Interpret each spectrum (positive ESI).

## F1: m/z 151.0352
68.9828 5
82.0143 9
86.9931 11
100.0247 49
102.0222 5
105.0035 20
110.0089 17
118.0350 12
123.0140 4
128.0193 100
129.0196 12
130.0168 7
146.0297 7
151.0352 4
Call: Probably not a sample metabolite as such: magnesium adduct ion, MgC5H7N2O2+. Confidence 0.79. It comes off at 232 s.

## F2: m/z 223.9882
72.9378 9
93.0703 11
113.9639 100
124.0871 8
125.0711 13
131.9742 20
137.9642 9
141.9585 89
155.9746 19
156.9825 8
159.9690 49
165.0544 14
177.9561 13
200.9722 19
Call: Likely inorganic or metal-containing ion. Confidence 0.80. It comes off at 248 s.

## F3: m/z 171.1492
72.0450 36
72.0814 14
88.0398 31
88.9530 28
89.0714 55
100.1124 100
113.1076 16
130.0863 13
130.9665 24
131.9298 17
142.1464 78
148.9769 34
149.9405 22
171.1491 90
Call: Likely formula C9H18N2O ([M+H]+, ion C9H19N2O+). Confidence 0.86. It comes off at 217 s.
Structure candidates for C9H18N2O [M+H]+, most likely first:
- 31% 3-Cyclohexyl-1,1-dimethylurea, CN(C)C(=O)NC1CCCCC1
- 4% 1-Cyclohexyl-3-ethylurea, CCNC(=O)NC1CCCCC1
- 65% other
Assigned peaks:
- 72.0450 C3H6NO+ (C6H13N lost)
- 72.0814 C4H10N+ (C5H9NO lost)
- 89.0714 C3H9N2O+ (C6H10 lost)
- 100.1124 C6H14N+ (C3H5NO lost)
- 113.1076 C6H13N2+ (C3H6O lost)
- 171.1491 precursor

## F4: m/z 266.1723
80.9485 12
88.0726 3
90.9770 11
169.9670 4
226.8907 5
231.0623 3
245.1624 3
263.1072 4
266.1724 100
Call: Composition C13H25NNaO3+; not identified further. Another ion of the same compound would help confirm this. It comes off at 229 s.

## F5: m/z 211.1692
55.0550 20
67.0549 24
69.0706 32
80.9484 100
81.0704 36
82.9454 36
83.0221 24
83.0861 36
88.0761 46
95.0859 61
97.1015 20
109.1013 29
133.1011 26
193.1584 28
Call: Likely formula C13H22O2 ([M+H]+, ion C13H23O2+). Confidence 0.71. It comes off at 243 s.
Assigned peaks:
- 55.0550 C4H7+
- 67.0549 C5H7+
- 69.0706 C5H9+
- 81.0704 C6H9+
- 83.0861 C6H11+
- 95.0859 C7H11+
- 97.1015 C7H13+
- 109.1013 C8H13+
- 133.1011 C10H13+ (C3H10O2 lost)
- 193.1584 C13H21O+ (H2O lost)

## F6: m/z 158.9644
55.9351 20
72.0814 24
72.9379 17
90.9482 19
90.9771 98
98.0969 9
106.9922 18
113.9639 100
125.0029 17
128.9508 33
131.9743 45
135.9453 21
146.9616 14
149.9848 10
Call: Likely inorganic or metal-containing ion. Confidence 0.80. It comes off at 216 s.

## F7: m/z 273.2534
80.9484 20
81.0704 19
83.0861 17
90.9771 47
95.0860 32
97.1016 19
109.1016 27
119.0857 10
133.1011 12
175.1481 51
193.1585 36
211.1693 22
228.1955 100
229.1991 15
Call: Neutral losses: C2H7N to 228.1955. Fragments with one fitting formula: 97.1016 C7H13+, 83.0861 C6H11+. No confident formula. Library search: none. It comes off at 245 s.

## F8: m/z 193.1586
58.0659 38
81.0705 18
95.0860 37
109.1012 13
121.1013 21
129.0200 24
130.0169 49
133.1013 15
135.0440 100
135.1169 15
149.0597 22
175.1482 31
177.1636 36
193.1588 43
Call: Composition C13H21O+; not identified further. Possibly formed in the source. It comes off at 243 s.

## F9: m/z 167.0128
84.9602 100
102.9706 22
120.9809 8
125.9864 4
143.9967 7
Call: Likely inorganic or metal-containing ion. Confidence 0.80. It comes off at 225 s.

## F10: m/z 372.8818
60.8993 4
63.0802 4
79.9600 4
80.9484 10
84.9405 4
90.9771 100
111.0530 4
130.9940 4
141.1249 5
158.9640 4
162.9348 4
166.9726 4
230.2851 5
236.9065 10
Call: Likely inorganic or metal-containing ion. Confidence 0.80. It comes off at 232 s.

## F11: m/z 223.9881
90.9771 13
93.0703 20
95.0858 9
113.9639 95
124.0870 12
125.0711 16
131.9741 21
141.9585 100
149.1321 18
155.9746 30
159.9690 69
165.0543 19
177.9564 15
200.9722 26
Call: Likely inorganic or metal-containing ion. Confidence 0.80. It comes off at 227 s.

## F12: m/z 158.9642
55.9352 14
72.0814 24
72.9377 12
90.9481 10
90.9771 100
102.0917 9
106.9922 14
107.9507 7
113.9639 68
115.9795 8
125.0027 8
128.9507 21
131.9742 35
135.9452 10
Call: Likely inorganic or metal-containing ion. Confidence 0.80. It comes off at 237 s.

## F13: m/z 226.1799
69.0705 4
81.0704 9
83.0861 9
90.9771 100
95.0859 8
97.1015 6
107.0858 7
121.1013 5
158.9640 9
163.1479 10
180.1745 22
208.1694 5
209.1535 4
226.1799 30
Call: Ion formula probably C13H24NO2+. Much of the strong signal is not assigned to this ion. It comes off at 229 s.

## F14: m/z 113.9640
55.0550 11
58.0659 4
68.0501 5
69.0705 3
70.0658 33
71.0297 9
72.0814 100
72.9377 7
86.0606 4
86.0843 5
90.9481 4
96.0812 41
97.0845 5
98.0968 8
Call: No confident formula. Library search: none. It comes off at 222 s.

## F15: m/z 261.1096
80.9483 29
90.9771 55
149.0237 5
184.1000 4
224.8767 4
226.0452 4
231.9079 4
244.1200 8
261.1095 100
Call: Composition C13H18NaO4+; not identified further. Another ion of the same compound would help confirm this. It comes off at 227 s.

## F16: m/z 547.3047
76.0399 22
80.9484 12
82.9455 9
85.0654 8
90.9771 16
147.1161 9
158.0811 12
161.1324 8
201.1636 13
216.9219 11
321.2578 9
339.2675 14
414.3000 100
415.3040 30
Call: Ion formula probably C26H47N2O8S+. It comes off at 231 s.

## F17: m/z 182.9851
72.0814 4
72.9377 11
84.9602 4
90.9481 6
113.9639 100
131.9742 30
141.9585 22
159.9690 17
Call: Likely inorganic or metal-containing ion. Confidence 0.80. It comes off at 238 s.

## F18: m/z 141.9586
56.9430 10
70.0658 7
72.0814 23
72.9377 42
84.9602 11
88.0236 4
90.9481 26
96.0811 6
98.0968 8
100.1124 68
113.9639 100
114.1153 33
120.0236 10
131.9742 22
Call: Likely inorganic or metal-containing ion. Confidence 0.80. It comes off at 236 s.

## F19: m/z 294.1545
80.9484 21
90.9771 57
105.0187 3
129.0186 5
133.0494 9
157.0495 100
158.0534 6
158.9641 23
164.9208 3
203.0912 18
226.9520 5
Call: Likely Triethyl citrate, CCOC(=O)CC(O)(CC(=O)OCC)C(=O)OCC (C12H20O7, [M+NH4]+). Likely class: Carboxylic acids and derivatives. Confidence 0.89. It comes off at 217 s.
Structure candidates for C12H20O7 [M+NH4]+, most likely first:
- 89% Triethyl citrate, CCOC(=O)CC(O)(CC(=O)OCC)C(=O)OCC
- 11% other
Assigned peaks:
- 129.0186 C5H5O4+
- 133.0494 C5H9O4+
- 157.0495 C7H9O4+
- 203.0912 C9H15O5+ (C3H9NO2 lost)

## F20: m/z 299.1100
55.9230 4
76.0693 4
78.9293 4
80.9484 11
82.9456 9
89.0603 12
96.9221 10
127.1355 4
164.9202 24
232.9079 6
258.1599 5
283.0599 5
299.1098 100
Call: Composition C12H20NaO7+; not identified further. Another ion of the same compound would help confirm this. It comes off at 216 s.

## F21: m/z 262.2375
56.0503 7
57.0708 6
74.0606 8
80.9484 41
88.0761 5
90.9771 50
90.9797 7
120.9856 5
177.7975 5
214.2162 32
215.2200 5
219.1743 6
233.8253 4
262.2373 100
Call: Ion formula probably C14H32NO3+. A better scan would help confirm this. It comes off at 231 s.

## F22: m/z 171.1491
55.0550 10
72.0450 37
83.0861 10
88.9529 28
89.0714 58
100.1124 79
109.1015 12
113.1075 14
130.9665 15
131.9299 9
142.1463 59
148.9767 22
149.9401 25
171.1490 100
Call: Likely formula C9H18N2O ([M+H]+, ion C9H19N2O+). Confidence 0.80. It comes off at 238 s.
Assigned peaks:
- 55.0550 C4H7+
- 72.0450 C3H6NO+ (C6H13N lost)
- 83.0861 C6H11+ (C3H8N2O lost)
- 89.0714 C3H9N2O+ (C6H10 lost)
- 100.1124 C6H14N+ (C3H5NO lost)
- 109.1015 C8H13+ (CH6N2O lost)
- 113.1075 C6H13N2+ (C3H6O lost)
- 171.1490 precursor

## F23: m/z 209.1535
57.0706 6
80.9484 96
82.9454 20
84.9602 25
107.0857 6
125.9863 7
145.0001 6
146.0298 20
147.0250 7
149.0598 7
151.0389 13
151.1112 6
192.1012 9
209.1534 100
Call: Composition C13H21O2+; not identified further. A better scan would help confirm this. Much of the strong signal is not assigned to this ion. It comes off at 224 s.

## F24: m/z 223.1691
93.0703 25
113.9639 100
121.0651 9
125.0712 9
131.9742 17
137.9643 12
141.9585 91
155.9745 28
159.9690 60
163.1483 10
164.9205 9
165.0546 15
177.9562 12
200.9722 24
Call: Likely formula C14H22O2 ([M+H]+, ion C14H23O2+). Much of the strong signal is not assigned to this ion. It comes off at 215 s.

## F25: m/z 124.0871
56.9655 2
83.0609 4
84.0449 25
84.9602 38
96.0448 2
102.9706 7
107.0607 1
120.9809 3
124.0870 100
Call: Ion formula probably C6H10N3+. Possibly formed in the source. It comes off at 236 s.

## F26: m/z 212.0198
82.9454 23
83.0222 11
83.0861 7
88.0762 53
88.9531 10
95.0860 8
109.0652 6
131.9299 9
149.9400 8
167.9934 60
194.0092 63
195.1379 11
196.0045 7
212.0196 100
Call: Tentatively 2-(1,3-benzothiazol-2-ylsulfanyl)ethanol, OCCSc1nc2ccccc2s1 (C9H9NOS2, [M+H]+). It comes off at 220 s.

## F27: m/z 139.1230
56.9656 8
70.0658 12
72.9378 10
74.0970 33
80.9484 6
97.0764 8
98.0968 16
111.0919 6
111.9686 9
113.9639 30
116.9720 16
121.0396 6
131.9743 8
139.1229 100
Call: Ion formula probably C8H15N2+. The call may need more than this one scan. It comes off at 247 s.

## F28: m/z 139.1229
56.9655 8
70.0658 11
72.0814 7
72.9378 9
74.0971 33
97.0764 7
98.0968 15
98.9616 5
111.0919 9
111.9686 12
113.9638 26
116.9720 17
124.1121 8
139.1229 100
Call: Ion formula probably C8H15N2+. The call may need more than this one scan. It comes off at 223 s.

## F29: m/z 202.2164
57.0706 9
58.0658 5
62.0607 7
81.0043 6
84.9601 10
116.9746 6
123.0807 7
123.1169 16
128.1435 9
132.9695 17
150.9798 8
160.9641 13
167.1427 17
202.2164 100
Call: Composition C12H28NO+; not identified further. A better scan would help confirm this. It comes off at 227 s.

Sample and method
Species: Homo sapiens
Mass spectrometer: Q Exactive
Material: blood plasma
Data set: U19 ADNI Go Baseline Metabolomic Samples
Keywords: plasma
MassIVE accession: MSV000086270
